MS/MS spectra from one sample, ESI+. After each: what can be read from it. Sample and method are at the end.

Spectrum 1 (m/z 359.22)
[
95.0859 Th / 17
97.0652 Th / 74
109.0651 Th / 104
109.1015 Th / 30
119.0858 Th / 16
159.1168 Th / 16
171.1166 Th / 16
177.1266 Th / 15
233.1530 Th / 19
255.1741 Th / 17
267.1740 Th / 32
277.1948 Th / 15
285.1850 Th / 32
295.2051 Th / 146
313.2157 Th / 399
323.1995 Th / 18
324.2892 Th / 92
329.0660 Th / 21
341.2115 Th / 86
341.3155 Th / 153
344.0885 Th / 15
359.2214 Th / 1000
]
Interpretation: By mass alone: 109.1015 C8H13+, 109.0651 C7H9O+, 97.0652 C6H9O+. Formula: undetermined. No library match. Eluted at 298 s.

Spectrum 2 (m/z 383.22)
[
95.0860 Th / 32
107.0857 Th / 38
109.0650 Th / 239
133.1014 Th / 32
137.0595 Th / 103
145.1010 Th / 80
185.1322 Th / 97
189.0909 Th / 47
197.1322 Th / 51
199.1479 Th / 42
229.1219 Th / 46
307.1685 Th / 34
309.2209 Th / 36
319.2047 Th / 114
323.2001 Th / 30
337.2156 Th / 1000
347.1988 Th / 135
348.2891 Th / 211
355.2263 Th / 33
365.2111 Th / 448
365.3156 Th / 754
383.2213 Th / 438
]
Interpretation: By mass alone: 145.1010 C11H13+, 109.0650 C7H9O+. Formula: undetermined. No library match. Eluted at 299 s.

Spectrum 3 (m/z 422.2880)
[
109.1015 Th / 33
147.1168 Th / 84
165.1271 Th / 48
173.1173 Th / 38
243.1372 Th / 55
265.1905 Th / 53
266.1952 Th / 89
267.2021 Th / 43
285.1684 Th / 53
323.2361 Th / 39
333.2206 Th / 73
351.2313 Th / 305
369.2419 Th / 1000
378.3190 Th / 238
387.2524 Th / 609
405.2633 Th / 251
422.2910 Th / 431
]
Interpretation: By mass alone: 147.1168 C11H15+. Formula: undetermined. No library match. Eluted at 301 s.

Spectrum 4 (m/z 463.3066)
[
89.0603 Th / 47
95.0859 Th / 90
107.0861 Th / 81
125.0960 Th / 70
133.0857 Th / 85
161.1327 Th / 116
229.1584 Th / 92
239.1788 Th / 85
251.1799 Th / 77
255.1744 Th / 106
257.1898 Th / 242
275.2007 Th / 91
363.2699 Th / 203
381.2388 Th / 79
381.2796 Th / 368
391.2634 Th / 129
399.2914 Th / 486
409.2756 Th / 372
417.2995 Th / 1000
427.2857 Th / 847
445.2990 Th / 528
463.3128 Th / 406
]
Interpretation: By mass alone: 161.1327 C12H17+, 133.0857 C6H13O3+, 125.0960 C8H13O+, 107.0861 C8H11+, 95.0859 C7H11+. Formula: undetermined. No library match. Eluted at 301 s.

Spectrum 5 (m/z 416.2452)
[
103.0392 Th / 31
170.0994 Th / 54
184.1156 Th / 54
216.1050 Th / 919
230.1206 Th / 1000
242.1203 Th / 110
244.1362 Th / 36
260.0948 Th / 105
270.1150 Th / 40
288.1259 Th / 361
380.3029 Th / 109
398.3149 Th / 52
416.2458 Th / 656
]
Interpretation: Formula: undetermined. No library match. Eluted at 301 s.

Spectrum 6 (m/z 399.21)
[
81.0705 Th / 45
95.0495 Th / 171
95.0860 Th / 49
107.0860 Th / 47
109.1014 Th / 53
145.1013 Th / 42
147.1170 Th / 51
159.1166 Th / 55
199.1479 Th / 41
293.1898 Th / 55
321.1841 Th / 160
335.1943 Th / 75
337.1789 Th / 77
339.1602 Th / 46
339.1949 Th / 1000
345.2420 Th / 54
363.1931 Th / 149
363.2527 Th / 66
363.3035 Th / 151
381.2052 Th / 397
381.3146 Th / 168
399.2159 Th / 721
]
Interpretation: By mass alone: 159.1166 C12H15+, 147.1170 C11H15+, 109.1014 C8H13+, 95.0495 C6H7O+. Formula: undetermined. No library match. Eluted at 302 s.

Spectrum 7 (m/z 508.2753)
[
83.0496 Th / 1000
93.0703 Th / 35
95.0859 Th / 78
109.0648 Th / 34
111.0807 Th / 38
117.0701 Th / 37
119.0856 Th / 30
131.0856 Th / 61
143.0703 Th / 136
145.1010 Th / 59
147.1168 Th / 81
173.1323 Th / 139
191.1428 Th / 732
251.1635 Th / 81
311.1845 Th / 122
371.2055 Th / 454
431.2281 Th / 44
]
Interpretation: By mass alone: 173.1323 C13H17+, 147.1168 C11H15+, 145.1010 C11H13+, 143.0703 C7H11O3+, 131.0856 C10H11+, 95.0859 C7H11+, 83.0496 C5H7O+. Formula: undetermined. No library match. Eluted at 303 s.

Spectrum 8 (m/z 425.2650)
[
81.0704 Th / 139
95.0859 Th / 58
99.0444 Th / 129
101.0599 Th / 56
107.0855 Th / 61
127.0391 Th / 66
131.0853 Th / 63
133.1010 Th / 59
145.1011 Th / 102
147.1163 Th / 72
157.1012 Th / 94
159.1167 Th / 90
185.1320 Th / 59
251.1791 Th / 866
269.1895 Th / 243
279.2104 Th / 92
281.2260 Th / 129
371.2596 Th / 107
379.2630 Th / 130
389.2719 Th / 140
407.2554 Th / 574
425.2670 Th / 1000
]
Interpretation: By mass alone: 159.1167 C12H15+, 157.1012 C12H13+, 147.1163 C11H15+, 145.1011 C11H13+, 133.1010 C10H13+, 131.0853 C10H11+, 127.0391 C6H7O3+, 107.0855 C8H11+, 101.0599 C5H9O2+, 99.0444 C5H7O2+, 95.0859 C7H11+, 81.0704 C6H9+. Formula: undetermined. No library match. Eluted at 303 s.

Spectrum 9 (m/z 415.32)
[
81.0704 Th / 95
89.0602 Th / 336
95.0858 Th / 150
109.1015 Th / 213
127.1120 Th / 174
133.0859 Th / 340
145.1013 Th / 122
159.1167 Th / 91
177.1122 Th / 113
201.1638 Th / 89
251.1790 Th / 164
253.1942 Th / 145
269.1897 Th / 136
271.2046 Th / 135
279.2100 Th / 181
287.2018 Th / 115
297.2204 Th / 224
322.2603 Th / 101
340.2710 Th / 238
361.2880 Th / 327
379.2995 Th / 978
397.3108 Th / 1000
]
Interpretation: By mass alone: 159.1167 C12H15+, 145.1013 C11H13+, 133.0859 C6H13O3+, 127.1120 C8H15O+, 109.1015 C8H13+, 95.0858 C7H11+, 89.0602 C4H9O2+, 81.0704 C6H9+. Often a marker: 133.0859 (polyethylene glycol unit), 89.0602 (polyethylene glycol unit); isomers are possible. Formula: undetermined. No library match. Eluted at 303 s.

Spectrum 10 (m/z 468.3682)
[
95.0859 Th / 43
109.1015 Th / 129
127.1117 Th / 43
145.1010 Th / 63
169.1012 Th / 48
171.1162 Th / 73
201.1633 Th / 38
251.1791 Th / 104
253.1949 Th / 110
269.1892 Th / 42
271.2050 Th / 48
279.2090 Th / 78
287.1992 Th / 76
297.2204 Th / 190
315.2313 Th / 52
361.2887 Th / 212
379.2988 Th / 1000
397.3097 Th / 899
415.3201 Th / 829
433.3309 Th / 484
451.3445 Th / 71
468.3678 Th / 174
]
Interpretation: By mass alone: 171.1162 C13H15+, 145.1010 C11H13+, 109.1015 C8H13+. Formula: undetermined. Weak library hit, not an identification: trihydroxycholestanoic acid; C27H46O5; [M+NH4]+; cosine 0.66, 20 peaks. Eluted at 304 s.

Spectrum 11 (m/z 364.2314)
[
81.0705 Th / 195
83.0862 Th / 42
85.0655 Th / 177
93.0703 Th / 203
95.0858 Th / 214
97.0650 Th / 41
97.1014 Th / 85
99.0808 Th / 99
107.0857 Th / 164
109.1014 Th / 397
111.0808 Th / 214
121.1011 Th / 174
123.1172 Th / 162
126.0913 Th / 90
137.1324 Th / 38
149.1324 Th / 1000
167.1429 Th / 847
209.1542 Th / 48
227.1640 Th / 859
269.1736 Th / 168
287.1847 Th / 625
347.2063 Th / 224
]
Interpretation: By mass alone: 167.1429 C11H19O+, 149.1324 C11H17+, 126.0913 C7H12NO+, 123.1172 C9H15+, 121.1011 C9H13+, 111.0808 C7H11O+, 109.1014 C8H13+, 107.0857 C8H11+, 99.0808 C6H11O+, 97.1014 C7H13+, 95.0858 C7H11+, 93.0703 C7H9+, 81.0705 C6H9+. Formula: undetermined. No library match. Eluted at 305 s.

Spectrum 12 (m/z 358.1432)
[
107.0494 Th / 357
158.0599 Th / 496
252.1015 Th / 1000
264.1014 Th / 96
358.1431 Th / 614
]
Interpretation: By mass alone: 107.0494 C7H7O+. Formula: undetermined. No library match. Eluted at 305 s.

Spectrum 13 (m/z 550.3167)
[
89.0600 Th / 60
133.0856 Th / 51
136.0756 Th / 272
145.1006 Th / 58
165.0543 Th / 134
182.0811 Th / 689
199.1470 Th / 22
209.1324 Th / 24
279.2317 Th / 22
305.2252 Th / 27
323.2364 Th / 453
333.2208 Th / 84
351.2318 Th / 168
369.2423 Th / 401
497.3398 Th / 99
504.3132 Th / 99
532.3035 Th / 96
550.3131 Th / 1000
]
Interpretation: By mass alone: 145.1006 C11H13+, 136.0756 C8H10NO+, 133.0856 C6H13O3+, 89.0600 C4H9O2+. Often a marker: 136.0756 (tyrosine immonium); isomers are possible. Formula: undetermined. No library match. Eluted at 307 s.

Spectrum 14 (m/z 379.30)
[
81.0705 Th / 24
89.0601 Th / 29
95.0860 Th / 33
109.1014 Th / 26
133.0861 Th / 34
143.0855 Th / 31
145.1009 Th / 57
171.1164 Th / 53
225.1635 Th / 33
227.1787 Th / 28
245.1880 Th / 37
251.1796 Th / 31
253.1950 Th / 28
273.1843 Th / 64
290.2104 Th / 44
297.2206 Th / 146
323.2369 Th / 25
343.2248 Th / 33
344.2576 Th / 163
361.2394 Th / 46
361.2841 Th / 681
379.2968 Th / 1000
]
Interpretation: By mass alone: 171.1164 C13H15+, 145.1009 C11H13+. Formula: undetermined. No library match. Eluted at 307 s.

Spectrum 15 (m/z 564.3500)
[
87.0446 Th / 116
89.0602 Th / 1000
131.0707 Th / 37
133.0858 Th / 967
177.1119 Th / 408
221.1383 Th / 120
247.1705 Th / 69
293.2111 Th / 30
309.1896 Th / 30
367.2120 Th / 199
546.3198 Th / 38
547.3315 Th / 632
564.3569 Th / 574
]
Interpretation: By mass alone: 133.0858 C6H13O3+, 89.0602 C4H9O2+, 87.0446 C4H7O2+. Often a marker: 133.0858 (polyethylene glycol unit), 89.0602 (polyethylene glycol unit); isomers are possible. Formula: undetermined. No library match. Eluted at 307 s.

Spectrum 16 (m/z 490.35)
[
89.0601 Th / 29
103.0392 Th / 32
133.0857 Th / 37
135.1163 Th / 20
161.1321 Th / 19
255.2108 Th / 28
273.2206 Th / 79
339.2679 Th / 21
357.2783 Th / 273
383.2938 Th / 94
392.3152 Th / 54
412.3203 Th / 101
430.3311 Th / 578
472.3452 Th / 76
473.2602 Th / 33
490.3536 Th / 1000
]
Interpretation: By mass alone: 133.0857 C6H13O3+, 103.0392 C4H7O3+. Formula: undetermined. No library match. Eluted at 307 s.

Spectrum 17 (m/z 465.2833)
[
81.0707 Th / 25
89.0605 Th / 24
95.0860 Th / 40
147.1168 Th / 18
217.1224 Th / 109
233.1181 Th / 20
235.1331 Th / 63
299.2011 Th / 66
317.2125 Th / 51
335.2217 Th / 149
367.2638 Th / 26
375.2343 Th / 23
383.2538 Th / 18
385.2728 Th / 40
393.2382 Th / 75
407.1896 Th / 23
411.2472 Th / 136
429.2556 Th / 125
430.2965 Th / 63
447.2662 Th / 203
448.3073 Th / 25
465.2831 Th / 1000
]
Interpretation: By mass alone: 147.1168 C11H15+, 95.0860 C7H11+. Formula: undetermined. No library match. Eluted at 308 s.

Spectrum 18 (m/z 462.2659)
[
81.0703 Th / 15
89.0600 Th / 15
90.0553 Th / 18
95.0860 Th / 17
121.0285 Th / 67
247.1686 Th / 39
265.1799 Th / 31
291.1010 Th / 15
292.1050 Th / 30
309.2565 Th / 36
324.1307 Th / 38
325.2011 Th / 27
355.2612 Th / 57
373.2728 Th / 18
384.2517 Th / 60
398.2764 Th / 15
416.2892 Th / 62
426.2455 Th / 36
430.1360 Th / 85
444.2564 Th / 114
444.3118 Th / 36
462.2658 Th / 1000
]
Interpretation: By mass alone: 95.0860 C7H11+, 90.0553 C3H8NO2+, 89.0600 C4H9O2+, 81.0703 C6H9+. Formula: undetermined. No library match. Eluted at 309 s.

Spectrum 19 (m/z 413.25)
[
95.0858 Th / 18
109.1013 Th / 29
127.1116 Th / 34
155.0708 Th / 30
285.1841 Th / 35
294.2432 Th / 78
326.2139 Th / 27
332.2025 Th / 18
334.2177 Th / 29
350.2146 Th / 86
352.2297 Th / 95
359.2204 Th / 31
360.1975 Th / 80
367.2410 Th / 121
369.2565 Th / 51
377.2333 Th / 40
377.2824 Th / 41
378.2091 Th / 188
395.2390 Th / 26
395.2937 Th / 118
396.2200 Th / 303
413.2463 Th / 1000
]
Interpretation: By mass alone: 155.0708 C8H11O3+, 127.1116 C8H15O+, 109.1013 C8H13+, 95.0858 C7H11+. Formula: undetermined. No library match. Eluted at 309 s.

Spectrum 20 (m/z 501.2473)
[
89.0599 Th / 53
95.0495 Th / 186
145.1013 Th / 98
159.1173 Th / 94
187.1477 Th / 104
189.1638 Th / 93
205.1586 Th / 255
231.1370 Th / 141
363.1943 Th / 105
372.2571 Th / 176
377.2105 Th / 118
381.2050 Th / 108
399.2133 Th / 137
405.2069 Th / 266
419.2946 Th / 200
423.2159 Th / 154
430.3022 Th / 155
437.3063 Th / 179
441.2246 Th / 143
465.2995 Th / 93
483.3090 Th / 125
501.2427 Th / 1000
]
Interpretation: By mass alone: 159.1173 C12H15+, 145.1013 C11H13+, 95.0495 C6H7O+, 89.0599 C4H9O2+. Often a marker: 89.0599 (polyethylene glycol unit); isomers are possible. Formula: undetermined. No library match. Eluted at 311 s.

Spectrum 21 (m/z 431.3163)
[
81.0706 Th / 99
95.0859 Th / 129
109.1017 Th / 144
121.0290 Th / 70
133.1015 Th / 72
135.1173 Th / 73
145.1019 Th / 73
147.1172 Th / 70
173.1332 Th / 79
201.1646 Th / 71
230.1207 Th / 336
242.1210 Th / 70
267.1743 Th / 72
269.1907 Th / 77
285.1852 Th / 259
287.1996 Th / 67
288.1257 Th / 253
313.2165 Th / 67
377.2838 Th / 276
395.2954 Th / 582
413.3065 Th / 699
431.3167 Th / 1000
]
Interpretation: By mass alone: 147.1172 C11H15+, 135.1173 C10H15+, 133.1015 C10H13+, 109.1017 C8H13+, 95.0859 C7H11+. Formula: undetermined. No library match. Eluted at 311 s.

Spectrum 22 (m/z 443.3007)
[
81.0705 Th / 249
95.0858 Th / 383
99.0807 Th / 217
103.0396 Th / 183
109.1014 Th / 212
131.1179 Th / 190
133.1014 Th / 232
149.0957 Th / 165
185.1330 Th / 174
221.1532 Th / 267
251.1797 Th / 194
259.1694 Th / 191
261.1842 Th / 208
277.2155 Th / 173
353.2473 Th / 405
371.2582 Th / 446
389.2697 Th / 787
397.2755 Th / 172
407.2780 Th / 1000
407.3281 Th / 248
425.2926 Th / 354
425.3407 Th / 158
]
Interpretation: By mass alone: 149.0957 C10H13O+, 133.1014 C10H13+, 131.1179 C6H15N2O+, 109.1014 C8H13+, 99.0807 C6H11O+, 95.0858 C7H11+, 81.0705 C6H9+. Formula: undetermined. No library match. Eluted at 312 s.

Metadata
Sample origin: Homo sapiens
Acquired on: Q Exactive
Material: feces
Method: Q Exactive
Dataset: AMG SeedGrant
MassIVE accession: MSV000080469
